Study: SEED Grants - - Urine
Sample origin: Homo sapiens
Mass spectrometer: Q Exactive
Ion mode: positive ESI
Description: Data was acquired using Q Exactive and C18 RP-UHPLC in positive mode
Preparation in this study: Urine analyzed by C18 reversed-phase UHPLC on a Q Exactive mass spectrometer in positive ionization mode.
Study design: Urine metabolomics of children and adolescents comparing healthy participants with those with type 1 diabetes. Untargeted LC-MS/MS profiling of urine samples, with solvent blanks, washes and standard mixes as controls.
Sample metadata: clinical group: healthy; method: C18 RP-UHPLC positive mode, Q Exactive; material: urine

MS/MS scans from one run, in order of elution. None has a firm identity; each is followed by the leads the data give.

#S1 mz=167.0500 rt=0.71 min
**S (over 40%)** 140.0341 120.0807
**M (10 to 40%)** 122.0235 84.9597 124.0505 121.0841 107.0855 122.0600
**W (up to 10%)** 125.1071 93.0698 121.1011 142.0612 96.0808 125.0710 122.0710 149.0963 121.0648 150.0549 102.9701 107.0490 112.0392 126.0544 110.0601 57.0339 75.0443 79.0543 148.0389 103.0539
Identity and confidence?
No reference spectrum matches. No formula scored well. Low-mass fragments fit 122.0710 C6H8N3+, 120.0807 C8H10N+, 93.0698 C7H9+. Often a marker: 120.0807 (phenylalanine immonium); isomers are possible.

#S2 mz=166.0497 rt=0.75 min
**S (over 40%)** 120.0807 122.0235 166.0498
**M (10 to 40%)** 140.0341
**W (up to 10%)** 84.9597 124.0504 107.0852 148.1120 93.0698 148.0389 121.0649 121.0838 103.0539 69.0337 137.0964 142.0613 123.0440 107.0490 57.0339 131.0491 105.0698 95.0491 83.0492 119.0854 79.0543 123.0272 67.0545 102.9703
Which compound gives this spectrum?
C8H8NO3+; most likely C8H7NO3 as [M+H]+. No structure assigned.

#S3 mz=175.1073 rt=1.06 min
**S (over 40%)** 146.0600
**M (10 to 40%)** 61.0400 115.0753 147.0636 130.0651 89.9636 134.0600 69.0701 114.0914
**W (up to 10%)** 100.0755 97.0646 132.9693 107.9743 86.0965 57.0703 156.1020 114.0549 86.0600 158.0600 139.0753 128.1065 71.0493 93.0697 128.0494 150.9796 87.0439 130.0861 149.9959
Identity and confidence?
C7H15N2O3+; most likely C7H14N2O3 as [M+H]+. No structure assigned. Some main peaks are unassigned, so the spectrum may be mixed.

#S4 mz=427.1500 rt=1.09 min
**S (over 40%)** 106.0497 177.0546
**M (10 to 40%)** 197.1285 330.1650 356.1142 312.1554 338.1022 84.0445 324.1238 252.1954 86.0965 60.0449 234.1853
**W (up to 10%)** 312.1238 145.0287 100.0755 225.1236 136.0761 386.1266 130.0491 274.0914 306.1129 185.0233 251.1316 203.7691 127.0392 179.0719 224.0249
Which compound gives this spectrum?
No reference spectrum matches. No formula scored well. Low-mass fragments fit 136.0761 C8H10NO+, 106.0497 C3H8NO3+, 100.0755 C5H10NO+, 86.0965 C5H12N+, 84.0445 C4H6NO+, 60.0449 C2H6NO+. Often a marker: 86.0965 (leucine or isoleucine immonium), 84.0445 (glutamate or glutamine fragment); isomers are possible.

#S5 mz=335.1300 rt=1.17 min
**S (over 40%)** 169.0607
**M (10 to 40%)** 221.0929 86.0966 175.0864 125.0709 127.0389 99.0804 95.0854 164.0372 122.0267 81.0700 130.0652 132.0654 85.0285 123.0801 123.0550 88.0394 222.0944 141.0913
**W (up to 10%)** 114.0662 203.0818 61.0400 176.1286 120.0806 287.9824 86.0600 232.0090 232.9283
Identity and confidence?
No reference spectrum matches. No formula scored well. Low-mass fragments fit 141.0913 C8H13O2+, 132.0654 C5H10NO3+, 130.0652 C9H8N+, 127.0389 C6H7O3+, 125.0709 C6H9N2O+, 123.0550 C6H7N2O+, 120.0806 C8H10N+, 114.0662 C4H8N3O+, 99.0804 C6H11O+, 95.0854 C7H11+, 88.0394 C3H6NO2+, 86.0966 C5H12N+, 85.0285 C4H5O2+, 81.0700 C6H9+. Often a marker: 86.0966 (leucine or isoleucine immonium); isomers are possible.

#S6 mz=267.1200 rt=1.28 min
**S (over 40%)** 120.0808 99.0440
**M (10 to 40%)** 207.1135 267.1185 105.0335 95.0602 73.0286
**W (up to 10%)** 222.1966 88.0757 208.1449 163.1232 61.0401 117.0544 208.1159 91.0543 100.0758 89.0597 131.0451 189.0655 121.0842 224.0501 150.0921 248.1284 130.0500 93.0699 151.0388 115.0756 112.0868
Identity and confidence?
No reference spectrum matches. Candidate ion formulas, none certain: C10H15N6O3+ (score 0.11, explains 73%). Low-mass fragments fit 163.1232 C10H15N2+, 120.0808 C8H10N+, 117.0544 C5H9O3+, 100.0758 C5H10NO+, 99.0440 C5H7O2+, 95.0602 C5H7N2+, 91.0543 C7H7+, 89.0597 C4H9O2+, 88.0757 C4H10NO+, 73.0286 C3H5O2+. Often a marker: 120.0808 (phenylalanine immonium); isomers are possible.

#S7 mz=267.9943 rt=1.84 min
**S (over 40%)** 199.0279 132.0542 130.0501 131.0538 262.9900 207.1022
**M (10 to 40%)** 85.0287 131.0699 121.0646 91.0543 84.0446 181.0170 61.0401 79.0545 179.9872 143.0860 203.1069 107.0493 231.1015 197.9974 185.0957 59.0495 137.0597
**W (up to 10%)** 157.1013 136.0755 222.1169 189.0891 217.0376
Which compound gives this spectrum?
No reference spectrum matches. No formula scored well. Low-mass fragments fit 59.0495 C3H7O+.

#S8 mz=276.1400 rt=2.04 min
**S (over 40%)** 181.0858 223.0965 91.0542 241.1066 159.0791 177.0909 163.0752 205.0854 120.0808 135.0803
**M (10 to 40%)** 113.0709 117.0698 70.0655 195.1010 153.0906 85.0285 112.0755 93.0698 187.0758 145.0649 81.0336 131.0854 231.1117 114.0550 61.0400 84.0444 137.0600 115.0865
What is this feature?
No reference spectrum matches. No formula scored well. Low-mass fragments fit 135.0803 C9H11O+, 131.0854 C10H11+, 120.0808 C8H10N+, 117.0698 C9H9+, 112.0755 C6H10NO+, 93.0698 C7H9+, 91.0542 C7H7+, 84.0444 C4H6NO+, 81.0336 C5H5O+, 70.0655 C4H8N+. Often a marker: 120.0808 (phenylalanine immonium), 91.0542 (benzyl or tropylium), 84.0444 (glutamate or glutamine fragment); isomers are possible.

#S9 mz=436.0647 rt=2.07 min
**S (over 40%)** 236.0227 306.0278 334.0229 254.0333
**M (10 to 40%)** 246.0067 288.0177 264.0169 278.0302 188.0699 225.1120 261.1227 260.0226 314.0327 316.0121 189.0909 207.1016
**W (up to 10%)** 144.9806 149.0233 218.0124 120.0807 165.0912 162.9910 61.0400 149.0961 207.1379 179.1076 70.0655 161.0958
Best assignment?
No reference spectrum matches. Candidate ion formulas, none certain: C14H18N3O11S+ (score 0.26, explains 96%). Low-mass fragments fit 165.0912 C10H13O2+, 149.0961 C10H13O+, 120.0807 C8H10N+, 70.0655 C4H8N+.

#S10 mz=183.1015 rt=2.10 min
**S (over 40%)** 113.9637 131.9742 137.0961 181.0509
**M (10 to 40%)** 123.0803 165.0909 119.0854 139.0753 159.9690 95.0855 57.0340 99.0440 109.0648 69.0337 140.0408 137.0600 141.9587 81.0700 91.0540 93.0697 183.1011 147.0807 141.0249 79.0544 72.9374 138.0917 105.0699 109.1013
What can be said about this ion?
C10H15O3+; most likely C10H14O3 as [M+H]+. No structure assigned.
Peaks:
57.0340 = C3H5O+
69.0337 = C4H5O+
79.0544 = C6H7+
81.0700 = C6H9+
91.0540 = C7H7+
93.0697 = C7H9+
95.0855 = C7H11+
99.0440 = C5H7O2+
105.0699 = C8H9+
109.0648 = C7H9O+
109.1013 = C8H13+
119.0854 = C9H11+
123.0803 = C8H11O+
137.0600 = C8H9O2+
137.0961 = C9H13O+
139.0753 = C8H11O2+
147.0807 = C10H11O+
165.0909 = C10H13O2+
183.1011 = C10H15O3+ (precursor)

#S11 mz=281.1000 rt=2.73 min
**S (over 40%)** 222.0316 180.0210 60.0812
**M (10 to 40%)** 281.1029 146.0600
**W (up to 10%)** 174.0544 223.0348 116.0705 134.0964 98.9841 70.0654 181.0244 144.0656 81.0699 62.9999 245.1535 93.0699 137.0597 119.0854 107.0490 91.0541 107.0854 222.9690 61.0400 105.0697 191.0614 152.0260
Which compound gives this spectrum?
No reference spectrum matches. No formula scored well. Low-mass fragments fit 134.0964 C9H12N+, 116.0705 C5H10NO2+, 60.0812 C3H10N+.

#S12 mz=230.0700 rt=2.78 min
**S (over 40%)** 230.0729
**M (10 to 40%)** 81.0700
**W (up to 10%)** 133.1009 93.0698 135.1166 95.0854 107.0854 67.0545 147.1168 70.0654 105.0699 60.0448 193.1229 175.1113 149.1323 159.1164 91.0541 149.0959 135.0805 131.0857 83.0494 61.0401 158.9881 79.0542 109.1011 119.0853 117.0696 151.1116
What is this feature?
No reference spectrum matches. No formula scored well. Low-mass fragments fit 151.1116 C10H15O+, 95.0854 C7H11+, 93.0698 C7H9+, 91.0541 C7H7+, 83.0494 C5H7O+, 81.0700 C6H9+, 79.0542 C6H7+, 70.0654 C4H8N+, 67.0545 C5H7+, 60.0448 C2H6NO+. Often a marker: 91.0541 (benzyl or tropylium), 70.0654 (proline immonium); isomers are possible.

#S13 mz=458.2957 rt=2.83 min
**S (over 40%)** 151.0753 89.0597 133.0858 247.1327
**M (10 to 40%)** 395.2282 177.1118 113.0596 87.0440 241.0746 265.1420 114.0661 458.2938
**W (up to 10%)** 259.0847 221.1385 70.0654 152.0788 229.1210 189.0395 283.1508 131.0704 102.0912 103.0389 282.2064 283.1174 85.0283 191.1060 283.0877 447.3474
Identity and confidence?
Tentative composition C20H44NO10+.
Peaks:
87.0440 = C4H7O2+
89.0597 = C4H9O2+
113.0596 = C6H9O2+
133.0858 = C6H13O3+
151.0753 = C9H11O2+
177.1118 = C8H17O4+
221.1385 = C10H21O5+
247.1327 = C15H19O3+
395.2282 = C18H35O9+
458.2938 = C20H44NO10+ (precursor)

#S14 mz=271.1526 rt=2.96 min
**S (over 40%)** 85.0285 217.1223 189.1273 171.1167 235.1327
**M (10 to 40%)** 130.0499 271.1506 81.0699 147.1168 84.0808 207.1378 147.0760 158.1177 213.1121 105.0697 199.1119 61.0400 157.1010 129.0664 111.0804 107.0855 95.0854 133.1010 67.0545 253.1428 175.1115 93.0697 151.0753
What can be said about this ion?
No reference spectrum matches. No formula scored well. Mass differences fit H2O to 253.1428, 2 H2O to 235.1327, 3 H2O to 217.1223, CH2O2 + H2O to 207.1378. Low-mass fragments fit 171.1167 C13H15+, 157.1010 C12H13+, 147.1168 C11H15+, 133.1010 C10H13+, 111.0804 C7H11O+, 107.0855 C8H11+, 105.0697 C8H9+, 95.0854 C7H11+, 93.0697 C7H9+, 85.0285 C4H5O2+, 84.0808 C5H10N+, 81.0699 C6H9+, 67.0545 C5H7+. Often a marker: 84.0808 (lysine or pipecolate immonium); isomers are possible.

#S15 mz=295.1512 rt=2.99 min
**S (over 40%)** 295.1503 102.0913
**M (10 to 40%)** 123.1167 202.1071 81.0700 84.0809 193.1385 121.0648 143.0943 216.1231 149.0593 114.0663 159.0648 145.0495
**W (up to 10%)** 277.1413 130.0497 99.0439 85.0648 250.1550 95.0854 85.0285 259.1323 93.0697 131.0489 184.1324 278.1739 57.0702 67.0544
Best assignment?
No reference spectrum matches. No formula scored well. Mass differences fit H2O to 277.1413. Low-mass fragments fit 145.0495 C6H9O4+, 130.0497 C5H8NO3+, 123.1167 C9H15+, 114.0663 C4H8N3O+, 102.0913 C5H12NO+, 99.0439 C5H7O2+, 95.0854 C7H11+, 93.0697 C7H9+, 85.0648 C5H9O+, 85.0285 C4H5O2+, 84.0809 C5H10N+, 81.0700 C6H9+, 67.0544 C5H7+, 57.0702 C4H9+. Often a marker: 84.0809 (lysine or pipecolate immonium); isomers are possible.

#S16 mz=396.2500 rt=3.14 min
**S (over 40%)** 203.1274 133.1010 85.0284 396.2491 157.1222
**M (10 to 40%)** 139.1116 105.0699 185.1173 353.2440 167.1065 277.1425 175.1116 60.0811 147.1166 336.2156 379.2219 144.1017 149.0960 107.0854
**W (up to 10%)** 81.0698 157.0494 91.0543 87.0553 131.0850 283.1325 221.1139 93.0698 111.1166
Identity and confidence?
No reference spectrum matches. Candidate ion formulas, none certain: C20H34N3O5+ (score 0.73, explains 100%); C18H39NO6P+ (score 0.11, explains 92%). The first would be C20H33N3O5 as [M+H]+. Under C20H34N3O5+: main product ions: 379.2219 C20H31N2O5+, 353.2440 C19H33N2O4+, 336.2156 C19H30NO4+, 277.1425 C16H21O4+, 221.1139 C8H17N2O5+, 203.1274 C10H19O4+, 185.1173 C10H17O3+, 175.1116 C12H15O+, 167.1065 C10H15O2+, 157.1222 C9H17O2+, 157.0494 C7H9O4+, 149.0960 C10H13O+, 147.1166 C11H15+, 144.1017 C7H14NO2+, 139.1116 C9H15O+, 133.1010 C10H13+, 131.0850 C10H11+, 111.1166 C8H15+, 107.0854 C8H11+, 105.0699 C8H9+, 93.0698 C7H9+, 91.0543 C7H7+, 87.0553 C3H7N2O+, 85.0284 C4H5O2+, 81.0698 C6H9+, 60.0811 C3H10N+. Mass differences fit HNCO to 353.2440.

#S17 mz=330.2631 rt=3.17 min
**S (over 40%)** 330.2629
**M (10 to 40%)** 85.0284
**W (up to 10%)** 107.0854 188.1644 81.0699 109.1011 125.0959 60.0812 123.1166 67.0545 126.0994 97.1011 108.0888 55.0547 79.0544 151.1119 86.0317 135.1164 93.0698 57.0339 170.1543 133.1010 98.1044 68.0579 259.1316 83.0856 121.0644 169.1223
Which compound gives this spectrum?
Tentative composition C18H36NO4+.
Peaks:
55.0547 = C4H7+
57.0339 = C3H5O+
60.0812 = C3H10N+
67.0545 = C5H7+
79.0544 = C6H7+
81.0699 = C6H9+
83.0856 = C6H11+
85.0284 = C4H5O2+
93.0698 = C7H9+
97.1011 = C7H13+
107.0854 = C8H11+
109.1011 = C8H13+
121.0644 = C8H9O+
123.1166 = C9H15+
125.0959 = C8H13O+
133.1010 = C10H13+
135.1164 = C10H15+
151.1119 = C10H15O+
169.1223 = C10H17O2+
170.1543 = C10H20NO+
188.1644 = C10H22NO2+
330.2629 = C18H36NO4+ (precursor)

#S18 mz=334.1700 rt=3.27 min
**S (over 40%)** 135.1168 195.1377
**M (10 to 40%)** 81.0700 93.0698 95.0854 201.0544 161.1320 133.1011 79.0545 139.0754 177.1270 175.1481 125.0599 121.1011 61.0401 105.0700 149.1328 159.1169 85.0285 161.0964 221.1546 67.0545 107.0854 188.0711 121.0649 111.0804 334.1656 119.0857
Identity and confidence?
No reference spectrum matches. No formula scored well. Low-mass fragments fit 159.1169 C12H15+, 149.1328 C11H17+, 135.1168 C10H15+, 133.1011 C10H13+, 125.0599 C7H9O2+, 121.1011 C9H13+, 121.0649 C8H9O+, 119.0857 C9H11+, 111.0804 C7H11O+, 107.0854 C8H11+, 105.0700 C8H9+, 95.0854 C7H11+, 93.0698 C7H9+, 85.0285 C4H5O2+, 81.0700 C6H9+, 79.0545 C6H7+, 67.0545 C5H7+.

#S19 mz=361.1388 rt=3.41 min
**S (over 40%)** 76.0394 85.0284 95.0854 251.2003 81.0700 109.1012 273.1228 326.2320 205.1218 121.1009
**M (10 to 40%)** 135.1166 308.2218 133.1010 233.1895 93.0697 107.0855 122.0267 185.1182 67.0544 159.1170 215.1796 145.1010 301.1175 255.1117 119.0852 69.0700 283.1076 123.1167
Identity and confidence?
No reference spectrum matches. Candidate ion formulas, none certain: C18H21N2O6+ (score 0.41, explains 72%). Mass differences fit C2H4O2 to 301.1175. Low-mass fragments fit 159.1170 C12H15+, 145.1010 C11H13+, 135.1166 C10H15+, 133.1010 C10H13+, 123.1167 C9H15+, 121.1009 C9H13+, 119.0852 C9H11+, 109.1012 C8H13+, 107.0855 C8H11+, 95.0854 C7H11+, 93.0697 C7H9+, 85.0284 C4H5O2+, 81.0700 C6H9+, 76.0394 C2H6NO2+, 69.0700 C5H9+, 67.0544 C5H7+.
